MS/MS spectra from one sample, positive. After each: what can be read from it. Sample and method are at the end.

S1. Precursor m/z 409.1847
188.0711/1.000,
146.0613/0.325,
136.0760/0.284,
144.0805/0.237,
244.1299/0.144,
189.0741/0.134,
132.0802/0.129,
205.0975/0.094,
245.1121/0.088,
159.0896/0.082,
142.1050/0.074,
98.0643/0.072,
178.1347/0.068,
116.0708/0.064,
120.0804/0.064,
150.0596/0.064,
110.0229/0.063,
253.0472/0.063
C22H25N4O4+; most likely C22H24N4O4 as [M+H]+. No structure assigned. A better scan would help confirm this. Estimated probability 0.73. Observed at 151 s.
Peak assignments: 244.1299 C10H18N3O4+ (loss of C12H7N); 205.0975 C11H13N2O2+; 188.0711 C11H10NO2+; 144.0805 C10H10N+; 136.0760 C8H10NO+; 132.0802 C9H10N+; 120.0804 C8H10N+; 116.0708 C5H10NO2+; 110.0229 C5H4NO2+

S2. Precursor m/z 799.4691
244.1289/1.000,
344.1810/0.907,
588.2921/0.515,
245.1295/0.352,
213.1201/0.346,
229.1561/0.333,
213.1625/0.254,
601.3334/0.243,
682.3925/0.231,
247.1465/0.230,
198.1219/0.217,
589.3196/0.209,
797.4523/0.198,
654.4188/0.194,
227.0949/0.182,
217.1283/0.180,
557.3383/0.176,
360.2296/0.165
Not annotated. Observed at 246 s.

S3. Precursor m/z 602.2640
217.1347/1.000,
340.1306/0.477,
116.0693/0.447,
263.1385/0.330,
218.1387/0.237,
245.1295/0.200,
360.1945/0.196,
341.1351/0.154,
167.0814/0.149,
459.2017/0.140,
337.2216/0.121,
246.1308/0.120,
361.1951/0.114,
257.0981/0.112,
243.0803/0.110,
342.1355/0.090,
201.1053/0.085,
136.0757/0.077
C29H40N5O7S+; most likely C29H39N5O7S as [M+H]+. No structure assigned. A better scan would help confirm this. Estimated probability 0.92. Observed at 252 s.
Chance of each structure for C29H39N5O7S [M+H]+: 20% CSCCC(NC(=O)C1CCC(=O)N1)C(=O)N1CCCC1C(=O)NC(Cc1ccccc1)C(=O)N1CCCC1C(=O)O (in silico); 80% not listed
Peak assignments: 263.1385 C14H19N2O3+; 257.0981 C16H17OS+; 201.1053 C9H17N2OS+; 167.0814 C8H11N2O2+; 136.0757 C8H10NO+; 116.0693 C5H10NO2+

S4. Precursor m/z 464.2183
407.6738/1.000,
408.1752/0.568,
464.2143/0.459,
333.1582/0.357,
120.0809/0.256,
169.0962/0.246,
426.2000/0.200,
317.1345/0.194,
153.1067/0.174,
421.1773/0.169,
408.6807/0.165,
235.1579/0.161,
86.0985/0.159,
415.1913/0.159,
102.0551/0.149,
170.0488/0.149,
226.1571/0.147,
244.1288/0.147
Small ions: 120.0809 C8H10N+, 102.0551 C4H8NO2+. Observed at 260 s.

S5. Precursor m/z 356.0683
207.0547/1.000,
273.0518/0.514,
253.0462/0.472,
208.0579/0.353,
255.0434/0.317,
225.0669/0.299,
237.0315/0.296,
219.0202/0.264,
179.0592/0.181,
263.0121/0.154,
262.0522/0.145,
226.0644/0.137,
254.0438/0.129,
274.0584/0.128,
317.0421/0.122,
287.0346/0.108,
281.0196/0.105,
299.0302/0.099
Ion formula probably C17H14N3O4S+. Estimated probability 0.61. Observed at 290 s.
Chance of each structure for C17H13N3O4S [M+H]+: 20% O=C(O)CNC(=O)CSC(=O)c1cccc2nc3ccccc3nc12 (in silico); 80% not listed
Peak assignments: 263.0121 C11H7N2O4S+ (loss of C6H7N); 262.0522 C13H12NO3S+ (loss of C4H2N2O); 254.0438 C14H8NO4+ (loss of C3H6N2S); 237.0315 C10H9N2O3S+ (loss of C7H5NO); 225.0669 C13H9N2O2+ (loss of C4H5NO2S); 219.0202 C10H7N2O2S+ (loss of C7H7NO2); 207.0547 C13H7N2O+ (loss of C4H7NO3S); 179.0592 C12H7N2+ (loss of C5H7NO4S)

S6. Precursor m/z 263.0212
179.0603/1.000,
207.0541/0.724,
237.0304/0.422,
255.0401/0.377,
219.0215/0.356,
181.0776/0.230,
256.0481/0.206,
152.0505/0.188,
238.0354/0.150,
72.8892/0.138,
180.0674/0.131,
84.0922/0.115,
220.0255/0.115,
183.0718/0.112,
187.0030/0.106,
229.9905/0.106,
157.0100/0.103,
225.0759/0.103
Composition C13H8KN2O2+; not identified further. This ion alone may not settle the call. Observed at 290 s.

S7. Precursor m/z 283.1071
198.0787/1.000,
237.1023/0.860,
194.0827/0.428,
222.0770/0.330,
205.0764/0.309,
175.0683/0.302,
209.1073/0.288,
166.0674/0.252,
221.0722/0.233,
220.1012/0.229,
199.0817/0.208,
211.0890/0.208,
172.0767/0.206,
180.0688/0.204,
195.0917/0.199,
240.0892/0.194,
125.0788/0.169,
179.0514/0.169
C16H15N2O3+; most likely C16H14N2O3 as [M+H]+. No structure assigned. Observed at 340 s.

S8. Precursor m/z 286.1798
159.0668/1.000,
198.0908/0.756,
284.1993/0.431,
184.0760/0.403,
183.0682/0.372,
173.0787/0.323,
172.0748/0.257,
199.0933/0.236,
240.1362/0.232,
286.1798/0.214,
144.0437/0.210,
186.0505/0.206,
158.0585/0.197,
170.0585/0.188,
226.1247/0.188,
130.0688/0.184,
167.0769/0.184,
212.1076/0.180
Losses from the precursor: C2H6O to 240.1362. Observed at 371 s.

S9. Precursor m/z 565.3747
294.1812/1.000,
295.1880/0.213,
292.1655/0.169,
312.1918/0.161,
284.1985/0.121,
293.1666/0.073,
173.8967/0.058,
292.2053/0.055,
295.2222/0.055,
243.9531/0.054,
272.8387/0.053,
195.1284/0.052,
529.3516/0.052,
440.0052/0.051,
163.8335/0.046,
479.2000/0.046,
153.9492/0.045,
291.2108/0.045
Ion formula probably C36H50N2NaO2+. This ion alone may not settle the call. Estimated probability 0.78. Observed at 375 s.
Peak assignments: 312.1918 C18H27NNaO2+; 294.1812 C18H25NNaO+; 292.2053 C21H26N+; 292.1655 C18H23NNaO+; 291.2108 C22H27+

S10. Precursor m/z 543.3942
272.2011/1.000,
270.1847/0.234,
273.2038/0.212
Ion formula probably C36H51N2O2+. Estimated probability 0.76. Observed at 377 s.
Peak assignments: 272.2011 C18H26NO+; 270.1847 C18H24NO+

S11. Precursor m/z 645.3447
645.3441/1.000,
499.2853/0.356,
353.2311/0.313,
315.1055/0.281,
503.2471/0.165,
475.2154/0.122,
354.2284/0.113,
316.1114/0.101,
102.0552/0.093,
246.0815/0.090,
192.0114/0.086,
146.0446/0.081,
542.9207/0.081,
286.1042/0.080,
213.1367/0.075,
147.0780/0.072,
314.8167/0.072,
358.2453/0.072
Ion formula probably C30H54NaO13+. A better scan would help confirm this. Estimated probability 0.74. Observed at 378 s.
Peak assignments: 645.3441 C30H54NaO13+ precursor; 499.2853 C24H44NaO9+ (loss of C6H10O4); 147.0780 C8H12NaO+

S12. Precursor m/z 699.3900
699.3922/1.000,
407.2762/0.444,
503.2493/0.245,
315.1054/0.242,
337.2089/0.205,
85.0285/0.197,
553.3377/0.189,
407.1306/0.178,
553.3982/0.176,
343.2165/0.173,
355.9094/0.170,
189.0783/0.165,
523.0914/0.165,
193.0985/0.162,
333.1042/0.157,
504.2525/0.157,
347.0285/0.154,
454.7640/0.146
Small ions: 85.0285 C4H5O2+. Observed at 430 s.

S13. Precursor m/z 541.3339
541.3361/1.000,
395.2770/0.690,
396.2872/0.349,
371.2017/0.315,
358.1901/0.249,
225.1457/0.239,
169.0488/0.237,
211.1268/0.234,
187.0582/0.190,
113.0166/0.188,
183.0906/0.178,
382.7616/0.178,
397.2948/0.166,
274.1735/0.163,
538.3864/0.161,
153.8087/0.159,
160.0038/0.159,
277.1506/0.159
Losses from the precursor: C6H10O4 to 395.2770. Observed at 463 s.

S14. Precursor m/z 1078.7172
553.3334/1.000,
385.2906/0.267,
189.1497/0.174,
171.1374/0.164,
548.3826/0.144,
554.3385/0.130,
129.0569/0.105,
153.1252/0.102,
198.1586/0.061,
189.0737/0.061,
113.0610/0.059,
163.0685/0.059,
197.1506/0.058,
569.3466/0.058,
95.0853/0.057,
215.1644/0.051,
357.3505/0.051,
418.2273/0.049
Ion formula probably C56H104NO18+. This ion alone may not settle the call. Much of the strong signal is not assigned to this ion. Observed at 472 s.

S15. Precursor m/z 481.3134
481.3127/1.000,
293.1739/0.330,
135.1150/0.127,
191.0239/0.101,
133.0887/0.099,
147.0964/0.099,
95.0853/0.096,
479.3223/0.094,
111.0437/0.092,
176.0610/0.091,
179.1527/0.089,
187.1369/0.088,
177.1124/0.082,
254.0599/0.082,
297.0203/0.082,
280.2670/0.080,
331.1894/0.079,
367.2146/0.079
Small ions: 95.0853 C7H11+. Observed at 473 s.

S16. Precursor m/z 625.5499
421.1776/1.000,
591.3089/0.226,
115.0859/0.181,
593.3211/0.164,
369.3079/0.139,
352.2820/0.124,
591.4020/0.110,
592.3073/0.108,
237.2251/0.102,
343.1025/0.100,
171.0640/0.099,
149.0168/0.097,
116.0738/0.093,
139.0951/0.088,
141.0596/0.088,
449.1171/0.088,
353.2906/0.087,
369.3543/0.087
Ion formula probably C37H73N2O5+. Much of the strong signal is not assigned to this ion. Observed at 479 s.

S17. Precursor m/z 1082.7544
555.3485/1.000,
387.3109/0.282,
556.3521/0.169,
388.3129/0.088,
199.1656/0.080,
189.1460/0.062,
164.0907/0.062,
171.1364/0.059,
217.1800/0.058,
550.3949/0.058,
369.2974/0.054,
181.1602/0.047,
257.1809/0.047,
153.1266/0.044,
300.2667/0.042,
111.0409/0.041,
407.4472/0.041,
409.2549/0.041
Ion formula probably C56H108NO18+. This ion alone may not settle the call. Much of the strong signal is not assigned to this ion. Observed at 492 s.

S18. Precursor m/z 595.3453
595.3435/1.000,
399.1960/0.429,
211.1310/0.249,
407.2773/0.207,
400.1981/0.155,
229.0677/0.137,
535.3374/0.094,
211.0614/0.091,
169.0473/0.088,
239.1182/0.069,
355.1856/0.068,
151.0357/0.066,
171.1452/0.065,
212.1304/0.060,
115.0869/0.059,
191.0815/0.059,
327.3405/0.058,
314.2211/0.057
Small ions: 115.0869 C5H11N2O+. Observed at 493 s.

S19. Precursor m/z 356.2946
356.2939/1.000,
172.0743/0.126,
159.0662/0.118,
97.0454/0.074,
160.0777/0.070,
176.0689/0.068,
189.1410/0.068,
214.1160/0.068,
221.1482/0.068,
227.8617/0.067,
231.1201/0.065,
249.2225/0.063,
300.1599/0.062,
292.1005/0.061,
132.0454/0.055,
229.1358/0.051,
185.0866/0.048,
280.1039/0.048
Ion formula probably C24H38NO+. Observed at 525 s.

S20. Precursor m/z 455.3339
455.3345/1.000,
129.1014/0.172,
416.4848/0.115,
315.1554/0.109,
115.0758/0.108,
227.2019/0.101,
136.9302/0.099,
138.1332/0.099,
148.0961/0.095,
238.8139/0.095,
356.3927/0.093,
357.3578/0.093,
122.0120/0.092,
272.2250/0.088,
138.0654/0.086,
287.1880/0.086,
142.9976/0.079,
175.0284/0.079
Losses from the precursor: H3PO4 to 357.3578. Small ions: 148.0961 C6H14NO3+, 142.9976 C5H3O5+, 115.0758 C6H11O2+. Observed at 536 s.

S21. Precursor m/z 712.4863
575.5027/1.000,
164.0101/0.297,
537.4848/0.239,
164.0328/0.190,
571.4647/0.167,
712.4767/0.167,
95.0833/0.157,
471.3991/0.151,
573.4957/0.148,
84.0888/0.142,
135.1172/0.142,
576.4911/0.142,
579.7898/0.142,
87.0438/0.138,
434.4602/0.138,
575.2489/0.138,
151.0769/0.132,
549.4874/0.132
Tentatively the lipid PE 34:4 (C39H70NO8P, [M+H]+). A better scan would help confirm this. Estimated probability 0.67. Observed at 536 s.
Peak assignments: 575.5027 C37H67O4+ (loss of C2H4NO4P); 549.4874 C35H65O4+ (loss of C4H6NO4P); 537.4848 C34H65O4+ (loss of C5H6NO4P); 471.3991 C28H55O5+; 164.0328 C8H6NO3+; 164.0101 C4H7NO4P+; 135.1172 C10H15+; 87.0438 C4H7O2+

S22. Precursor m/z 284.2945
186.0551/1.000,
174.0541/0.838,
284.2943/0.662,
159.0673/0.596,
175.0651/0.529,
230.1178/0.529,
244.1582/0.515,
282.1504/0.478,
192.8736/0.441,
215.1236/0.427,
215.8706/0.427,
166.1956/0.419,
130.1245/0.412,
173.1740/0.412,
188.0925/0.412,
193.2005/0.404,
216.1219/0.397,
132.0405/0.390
Ion formula probably C18H38NO+. Much of the strong signal is not assigned to this ion. Observed at 554 s.

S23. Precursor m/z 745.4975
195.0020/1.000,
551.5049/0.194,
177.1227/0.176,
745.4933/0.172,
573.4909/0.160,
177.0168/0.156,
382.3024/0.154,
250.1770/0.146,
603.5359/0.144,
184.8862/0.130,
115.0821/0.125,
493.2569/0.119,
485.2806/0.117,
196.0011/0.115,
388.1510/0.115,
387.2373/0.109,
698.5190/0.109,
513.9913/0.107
Ion formula probably C38H75NaO10P+. Class: Glycerophospholipids. Estimated probability 0.68. Observed at 557 s.
Peak assignments: 745.4933 C38H75NaO10P+ precursor; 551.5049 C35H67O4+ (loss of C3H8NaO6P); 493.2569 C23H42O9P+; 195.0020 C3H9NaO6P+; 177.0168 C9H5O4+

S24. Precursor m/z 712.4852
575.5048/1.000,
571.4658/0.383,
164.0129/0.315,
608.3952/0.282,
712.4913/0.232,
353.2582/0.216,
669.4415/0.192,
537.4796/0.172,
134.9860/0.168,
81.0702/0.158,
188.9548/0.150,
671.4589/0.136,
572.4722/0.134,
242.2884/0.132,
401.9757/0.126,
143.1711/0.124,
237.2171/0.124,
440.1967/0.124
Tentatively the lipid PE 34:4 (C39H70NO8P, [M+H]+). A better scan would help confirm this. Estimated probability 0.63. Observed at 558 s.
Peak assignments: 712.4913 C39H71NO8P+ precursor; 671.4589 C37H68O8P+ (loss of C2H3N); 669.4415 C37H66O8P+ (loss of C2H5N); 575.5048 C37H67O4+ (loss of C2H4NO4P); 81.0702 C6H9+

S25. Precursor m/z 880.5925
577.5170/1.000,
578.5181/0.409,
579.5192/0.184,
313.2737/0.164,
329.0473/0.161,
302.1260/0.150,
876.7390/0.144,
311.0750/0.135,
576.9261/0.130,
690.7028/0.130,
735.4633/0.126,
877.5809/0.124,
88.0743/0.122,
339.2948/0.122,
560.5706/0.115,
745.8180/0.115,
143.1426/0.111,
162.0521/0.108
C45H87NO13P+; most likely C45H83O13P as [M+NH4]+. No structure assigned. Class: Glycerophospholipids. Estimated probability 0.75. Observed at 566 s.
Peak assignments: 577.5170 C37H69O4+; 560.5706 C38H74NO+; 313.2737 C19H37O3+; 143.1426 C9H19O+

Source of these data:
Organism listed for the study: Homo sapiens
MS platform: maXis
Preparation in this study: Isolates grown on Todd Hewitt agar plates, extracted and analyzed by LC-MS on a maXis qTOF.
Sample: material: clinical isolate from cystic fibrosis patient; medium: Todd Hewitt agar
Title: CF Strains Todd Hewitt Agar
Repository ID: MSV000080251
